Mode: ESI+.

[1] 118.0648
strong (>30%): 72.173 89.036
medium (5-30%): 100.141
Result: Ion formula probably C8H8N+. Much of the strong signal is not assigned to this ion. RT 8.9 min.

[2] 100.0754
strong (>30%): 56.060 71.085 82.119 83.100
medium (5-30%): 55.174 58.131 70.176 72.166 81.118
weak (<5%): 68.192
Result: Ion formula probably C5H10NO+. Much of the strong signal is not assigned to this ion. RT 8.6 min.

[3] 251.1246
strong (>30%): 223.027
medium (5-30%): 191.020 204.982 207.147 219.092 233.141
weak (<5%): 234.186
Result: The ion is C12H20NaO4+. This ion alone may not settle the call. Much of the strong signal is not assigned to this ion. RT 8.7 min.

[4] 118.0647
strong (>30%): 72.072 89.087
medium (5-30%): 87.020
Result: Ion formula probably C8H8N+. A better scan would help confirm this. Much of the strong signal is not assigned to this ion. RT 8.8 min.

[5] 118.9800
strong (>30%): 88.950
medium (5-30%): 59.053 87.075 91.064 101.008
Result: Reads as inorganic or metal-containing ion. A better scan would help confirm this. Estimated probability 0.78. RT 8.6 min.

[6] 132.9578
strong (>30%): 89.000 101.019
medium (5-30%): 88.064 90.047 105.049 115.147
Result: Reads as inorganic or metal-containing ion. A better scan would help confirm this. Estimated probability 0.69. RT 9.1 min.

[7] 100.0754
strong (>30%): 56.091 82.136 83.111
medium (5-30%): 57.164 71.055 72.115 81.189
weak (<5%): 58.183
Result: Ion formula probably C5H10NO+. Much of the strong signal is not assigned to this ion. RT 8.6 min.

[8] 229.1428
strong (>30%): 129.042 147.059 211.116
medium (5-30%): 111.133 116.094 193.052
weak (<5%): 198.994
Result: Ion formula probably C12H21O4+. A better scan would help confirm this. Much of the strong signal is not assigned to this ion. RT 8.7 min.

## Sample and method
Organism or sample type: Homo sapiens
Instrument: LTQ Orbitrap Velos (Thermo Scientific)
Preparation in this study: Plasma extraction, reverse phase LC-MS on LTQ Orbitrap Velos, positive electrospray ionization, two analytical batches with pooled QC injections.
Material: maternal plasma
Study: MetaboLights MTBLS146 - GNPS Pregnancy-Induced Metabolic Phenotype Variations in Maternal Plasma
